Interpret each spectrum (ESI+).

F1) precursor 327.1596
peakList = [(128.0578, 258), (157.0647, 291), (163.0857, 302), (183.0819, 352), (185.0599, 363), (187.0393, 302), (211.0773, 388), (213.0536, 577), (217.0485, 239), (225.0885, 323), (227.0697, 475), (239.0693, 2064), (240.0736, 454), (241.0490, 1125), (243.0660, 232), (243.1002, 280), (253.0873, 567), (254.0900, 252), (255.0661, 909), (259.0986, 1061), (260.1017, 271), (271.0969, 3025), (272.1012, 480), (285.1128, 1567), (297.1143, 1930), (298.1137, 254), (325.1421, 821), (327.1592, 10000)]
Likely formula C20H22O4 ([M+H]+, ion C20H23O4+). It comes off at 0.9 min.

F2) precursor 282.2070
peakList = [(121.0247, 215), (152.1427, 892, "C10H18N+"), (166.0859, 479, "C9H12NO2+"), (181.1080, 193), (193.0425, 218), (194.1178, 591, "C11H16NO2+ (loss of C5H12O)"), (195.1212, 242), (208.1318, 196), (210.1514, 317), (236.1652, 252), (238.1809, 9351, "C14H24NO2+ (loss of C2H4O)"), (239.1869, 1244), (240.1861, 218), (282.2070, 10000, "C16H28NO3+ precursor")]
Best ion formula, uncertain: C16H28NO3+. Confidence 0.79. It comes off at 2.1 min.

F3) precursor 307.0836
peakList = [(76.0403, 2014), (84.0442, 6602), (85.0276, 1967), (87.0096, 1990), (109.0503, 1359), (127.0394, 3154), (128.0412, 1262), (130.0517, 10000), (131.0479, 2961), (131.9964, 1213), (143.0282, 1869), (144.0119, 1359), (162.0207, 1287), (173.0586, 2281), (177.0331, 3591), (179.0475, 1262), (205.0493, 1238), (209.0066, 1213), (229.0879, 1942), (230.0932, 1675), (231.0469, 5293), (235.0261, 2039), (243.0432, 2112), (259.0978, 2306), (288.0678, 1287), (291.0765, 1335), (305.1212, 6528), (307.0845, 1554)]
Fragments with one fitting formula: 127.0394 C6H7O3+, 84.0442 C4H6NO+. Commonly read as 84.0442 (glutamate or glutamine fragment), though other structures fit. No confident formula. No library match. It comes off at 0.5 min.

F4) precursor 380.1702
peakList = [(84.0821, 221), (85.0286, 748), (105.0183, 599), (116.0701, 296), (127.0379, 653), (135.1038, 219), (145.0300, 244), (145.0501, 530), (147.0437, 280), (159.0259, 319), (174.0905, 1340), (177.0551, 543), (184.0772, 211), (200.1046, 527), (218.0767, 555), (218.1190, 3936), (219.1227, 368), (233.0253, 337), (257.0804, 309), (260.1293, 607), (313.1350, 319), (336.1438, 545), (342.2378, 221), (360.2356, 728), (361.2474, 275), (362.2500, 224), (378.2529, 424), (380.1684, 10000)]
Fragments with one fitting formula: 116.0701 C5H10NO2+, 105.0183 C3H5O4+, 85.0286 C4H5O2+. No confident formula. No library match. It comes off at 1.5 min.

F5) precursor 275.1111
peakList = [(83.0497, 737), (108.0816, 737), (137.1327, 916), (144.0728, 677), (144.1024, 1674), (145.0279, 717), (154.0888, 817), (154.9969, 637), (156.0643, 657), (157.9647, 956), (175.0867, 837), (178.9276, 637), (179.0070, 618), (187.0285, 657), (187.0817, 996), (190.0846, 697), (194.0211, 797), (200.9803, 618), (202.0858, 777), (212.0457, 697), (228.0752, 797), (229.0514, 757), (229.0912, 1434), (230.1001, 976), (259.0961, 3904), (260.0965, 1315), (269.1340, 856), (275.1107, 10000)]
Fragments with one fitting formula: 144.1024 C7H14NO2+, 137.1327 C10H17+, 83.0497 C5H7O+. No confident formula. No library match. It comes off at 0.6 min.

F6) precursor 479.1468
peakList = [(85.0282, 255), (132.1028, 385), (147.0416, 226), (148.0430, 255), (163.0597, 297), (166.0855, 238), (168.0133, 255), (182.0834, 284), (195.0972, 209), (203.0223, 284), (229.0850, 213), (231.0909, 293), (243.0066, 222), (251.0681, 10000, "C14H12NaO3+"), (252.0716, 1790), (253.0826, 313), (253.1256, 205), (261.0622, 1605), (262.0661, 259), (269.0771, 1096), (272.0627, 347), (289.0900, 2028), (302.0943, 230), (303.0352, 230), (307.0848, 209), (327.0111, 226)]
The ion is C28H24NaO6+. This scan alone may not settle the call. Confidence 0.96. It comes off at 0.5 min.

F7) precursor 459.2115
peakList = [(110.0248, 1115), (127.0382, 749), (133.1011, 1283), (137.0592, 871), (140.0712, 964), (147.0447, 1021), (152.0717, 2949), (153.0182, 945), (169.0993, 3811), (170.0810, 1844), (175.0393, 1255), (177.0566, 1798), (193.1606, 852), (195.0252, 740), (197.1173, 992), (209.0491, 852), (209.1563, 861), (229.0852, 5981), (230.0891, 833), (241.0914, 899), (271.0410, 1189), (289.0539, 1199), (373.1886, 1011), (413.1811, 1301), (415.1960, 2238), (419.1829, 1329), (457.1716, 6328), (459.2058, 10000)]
Fragments with one fitting formula: 140.0712 C7H10NO2+, 133.1011 C10H13+. No confident formula. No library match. It comes off at 1.9 min.

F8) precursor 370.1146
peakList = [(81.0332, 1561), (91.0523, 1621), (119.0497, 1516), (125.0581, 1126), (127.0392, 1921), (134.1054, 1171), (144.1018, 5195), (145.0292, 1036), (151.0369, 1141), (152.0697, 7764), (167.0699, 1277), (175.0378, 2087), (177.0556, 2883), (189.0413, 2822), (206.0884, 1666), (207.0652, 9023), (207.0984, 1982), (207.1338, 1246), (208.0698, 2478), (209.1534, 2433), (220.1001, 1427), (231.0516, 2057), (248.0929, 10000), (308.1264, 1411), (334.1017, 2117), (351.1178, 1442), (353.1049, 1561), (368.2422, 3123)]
Fragments with one fitting formula: 144.1018 C7H14NO2+, 127.0392 C6H7O3+. No confident formula. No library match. It comes off at 2.1 min.

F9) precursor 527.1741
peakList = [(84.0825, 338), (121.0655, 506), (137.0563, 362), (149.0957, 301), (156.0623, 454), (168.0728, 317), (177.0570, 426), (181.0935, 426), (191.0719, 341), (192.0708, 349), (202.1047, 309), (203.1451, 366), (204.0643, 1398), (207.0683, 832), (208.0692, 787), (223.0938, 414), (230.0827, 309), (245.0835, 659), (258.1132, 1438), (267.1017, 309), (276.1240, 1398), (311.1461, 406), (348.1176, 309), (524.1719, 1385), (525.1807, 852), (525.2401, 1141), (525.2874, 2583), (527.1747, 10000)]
Fragments with one fitting formula: 121.0655 C8H9O+. No confident formula. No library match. It comes off at 2.1 min.

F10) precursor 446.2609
peakList = [(86.0959, 5218, "C5H12N+"), (97.0309, 2870), (119.0854, 3586, "C9H11+"), (121.1016, 2748, "C9H13+"), (127.0441, 4821), (138.0927, 3147), (145.0283, 3666, "C9H5O2+"), (145.1000, 3824), (149.0956, 3507, "C10H13O+"), (151.0413, 6731), (165.0801, 2827), (173.1277, 10000, "C8H17N2O2+"), (177.0570, 8924, "C13H7N+•"), (178.0544, 4144), (179.1073, 5179, "C11H15O2+"), (182.0908, 3346), (197.1011, 3507), (207.1028, 4782), (213.0495, 4980, "C6H7N5O4+•"), (223.0972, 5060), (246.1444, 7688, "C10H20N3O4+"), (264.1679, 2870), (267.1790, 2788), (409.0767, 2870), (430.1877, 2708), (444.1814, 5575), (444.2482, 2989), (446.2587, 9201, "C19H36N5O7+ precursor")]
Likely formula C19H35N5O7 ([M+H]+, ion C19H36N5O7+). This scan alone may not settle the call. Confidence 0.89. It comes off at 1.7 min.

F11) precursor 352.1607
peakList = [(81.0345, 1635, "C5H5O+"), (81.0707, 809, "C6H9+"), (85.0279, 2659, "C4H5O2+"), (87.0080, 1702, "C3H3O3+"), (97.0271, 1478), (99.0436, 859, "C5H7O2+"), (105.0183, 7637, "C3H5O4+"), (109.0293, 1428, "C6H5O2+"), (127.0390, 6646, "C6H7O3+"), (129.0171, 776), (130.0855, 809), (145.0493, 10000, "C6H9O4+"), (146.0546, 809), (147.0291, 1049, "C5H7O5+"), (158.9954, 1205), (159.0287, 2452, "C6H7O5+"), (175.0390, 1255, "C10H7O3+"), (195.1049, 1875), (201.0064, 1016), (207.0670, 3188), (213.0408, 1329), (231.0496, 7339), (249.0593, 5757), (250.0654, 1074), (281.0493, 908), (287.0795, 1189), (305.0930, 1387), (352.1612, 1024, "C14H26NO9+ precursor")]
Likely formula C14H22O9 ([M+NH4]+, ion C14H26NO9+). This scan alone may not settle the call. Confidence 0.92. It comes off at 2.0 min.

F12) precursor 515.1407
peakList = [(85.0285, 1083, "C4H5O2+"), (127.0385, 720, "C6H7O3+"), (163.0401, 875, "C9H7O3+"), (175.0385, 666, "C10H7O3+"), (177.0533, 1318), (187.0385, 634, "C11H7O3+"), (207.0621, 1345), (215.0384, 666), (217.0499, 10000, "C12H9O4+"), (218.0540, 1649), (219.0608, 589), (229.0473, 625), (245.0461, 1110), (247.0573, 1241), (248.0652, 634), (259.0976, 2401, "C15H15O4+"), (275.0540, 1237), (287.0793, 834), (293.0668, 3479, "C14H13O7+"), (305.0656, 2595, "C15H13O7+"), (335.0765, 815, "C16H15O8+"), (336.0781, 662), (353.0863, 5010, "C16H17O9+"), (354.0925, 703), (471.2113, 594), (512.2855, 1617), (513.1637, 1917), (513.1928, 2737)]
Likely formula C22H26O14 ([M+H]+, ion C22H27O14+). Confidence 0.71. It comes off at 1.9 min.

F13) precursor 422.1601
peakList = [(76.0228, 692), (85.0289, 310), (97.0646, 2286, "C6H9O+"), (130.0510, 854), (142.0310, 630), (144.0105, 320), (148.0520, 339), (162.0221, 2311, "C5H8NO3S+"), (172.0714, 382), (177.0295, 329), (177.0509, 539, "C5H9N2O5+"), (179.0484, 3040), (181.0438, 410, "C8H9N2OS+"), (193.0835, 353), (225.1458, 377), (233.0596, 635, "C8H13N2O4S+"), (245.0615, 396), (289.0953, 425, "C9H21O8S+"), (291.0668, 430), (308.0922, 10000, "C10H18N3O6S+"), (309.0976, 768), (310.0837, 363), (376.1363, 344), (404.1510, 525), (420.1266, 353), (420.1599, 778), (420.1932, 339), (422.1560, 453, "C16H28N3O8S+ precursor")]
Best ion formula, uncertain: C16H28N3O8S+. This scan alone may not settle the call. Confidence 0.73. It comes off at 1.2 min.

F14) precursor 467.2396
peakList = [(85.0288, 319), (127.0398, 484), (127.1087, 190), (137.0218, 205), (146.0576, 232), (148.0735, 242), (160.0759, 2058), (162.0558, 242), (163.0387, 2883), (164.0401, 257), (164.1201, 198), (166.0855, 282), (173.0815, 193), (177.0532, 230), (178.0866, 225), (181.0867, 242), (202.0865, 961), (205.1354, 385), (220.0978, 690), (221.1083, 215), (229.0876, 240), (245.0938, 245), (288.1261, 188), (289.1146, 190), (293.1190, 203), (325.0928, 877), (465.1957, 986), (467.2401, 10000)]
Fragments with one fitting formula: 85.0288 C4H5O2+. No confident formula. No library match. It comes off at 1.6 min.

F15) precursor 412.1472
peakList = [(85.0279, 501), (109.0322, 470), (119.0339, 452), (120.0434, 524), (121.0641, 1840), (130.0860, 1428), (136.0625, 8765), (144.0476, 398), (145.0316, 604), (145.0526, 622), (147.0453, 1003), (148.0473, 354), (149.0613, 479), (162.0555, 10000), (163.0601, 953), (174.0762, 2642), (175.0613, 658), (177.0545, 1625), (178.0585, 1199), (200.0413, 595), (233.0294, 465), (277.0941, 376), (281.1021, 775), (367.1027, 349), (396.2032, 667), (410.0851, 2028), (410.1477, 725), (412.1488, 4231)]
Fragments with one fitting formula: 85.0279 C4H5O2+. No confident formula. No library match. It comes off at 1.4 min.

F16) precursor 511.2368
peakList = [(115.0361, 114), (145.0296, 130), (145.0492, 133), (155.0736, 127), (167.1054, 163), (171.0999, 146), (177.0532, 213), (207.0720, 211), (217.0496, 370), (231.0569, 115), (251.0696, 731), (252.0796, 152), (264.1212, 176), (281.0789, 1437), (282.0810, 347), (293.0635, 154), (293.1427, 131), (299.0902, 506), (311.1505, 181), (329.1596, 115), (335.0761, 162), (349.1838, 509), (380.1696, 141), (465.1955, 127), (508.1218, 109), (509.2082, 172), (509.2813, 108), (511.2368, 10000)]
Precursor loses C6H10O5 to 349.1838. No confident formula. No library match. It comes off at 1.6 min.

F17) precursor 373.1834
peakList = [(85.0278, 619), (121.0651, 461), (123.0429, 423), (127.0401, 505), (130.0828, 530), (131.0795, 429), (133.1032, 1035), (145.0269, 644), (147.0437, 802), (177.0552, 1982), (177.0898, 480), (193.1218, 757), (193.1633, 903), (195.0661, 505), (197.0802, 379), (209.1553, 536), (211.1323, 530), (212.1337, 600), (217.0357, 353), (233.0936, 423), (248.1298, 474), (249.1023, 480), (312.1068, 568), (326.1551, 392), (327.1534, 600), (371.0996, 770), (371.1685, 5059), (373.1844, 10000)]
Best ion formula, uncertain: C16H30NaO8+. This ion alone may not settle the call. It comes off at 1.7 min.

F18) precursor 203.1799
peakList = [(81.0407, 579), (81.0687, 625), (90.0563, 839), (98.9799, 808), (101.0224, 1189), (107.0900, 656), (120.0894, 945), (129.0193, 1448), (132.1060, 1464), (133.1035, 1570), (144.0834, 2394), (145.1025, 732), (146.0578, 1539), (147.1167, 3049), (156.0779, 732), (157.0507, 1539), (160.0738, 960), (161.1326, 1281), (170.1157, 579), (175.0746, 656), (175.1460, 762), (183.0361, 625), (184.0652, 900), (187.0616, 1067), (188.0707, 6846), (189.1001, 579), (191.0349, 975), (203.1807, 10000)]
Best ion formula, uncertain: C15H23+. Some main peaks are unassigned, so the spectrum may be mixed. It comes off at 0.7 min.

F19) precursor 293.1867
peakList = [(95.0486, 247), (112.9930, 242), (117.0325, 623), (117.1389, 1600, "C6H17N2+"), (128.0419, 451), (144.0417, 237), (145.0286, 2903, "C9H5O2+"), (145.0993, 247), (146.0328, 335), (149.0235, 256), (149.0599, 670, "C9H9O2+"), (177.0547, 10000, "C10H9O3+"), (178.0572, 1377), (191.0762, 265), (193.0625, 260), (195.0318, 209), (205.0909, 223), (207.0624, 214), (225.0234, 340), (229.0537, 205), (237.1371, 233), (249.1193, 372), (251.0685, 2656), (252.0696, 847), (257.1349, 228), (269.0790, 790), (272.0818, 446), (293.1873, 4094, "C16H25N2O3+ precursor")]
Likely formula C16H24N2O3 ([M+H]+, ion C16H25N2O3+). Class: Cinnamic acids and derivatives. This scan alone may not settle the call. Confidence 0.80. It comes off at 1.9 min.
Ranked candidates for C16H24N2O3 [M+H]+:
- COc1cc(C=CC(=O)NCCCCCCN)ccc1O (in silico) 0.06
- CNCCCCCNC(=O)C=Cc1ccc(O)c(OC)c1 (in silico) 0.04
- other 0.90

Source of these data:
Species: Citrus sinensis
MS platform: maXis 4G
Preparation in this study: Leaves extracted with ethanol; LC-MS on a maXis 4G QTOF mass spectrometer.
Extract: ethanol
Material: leaf
Method: maXis 4G LC-MS
Dataset: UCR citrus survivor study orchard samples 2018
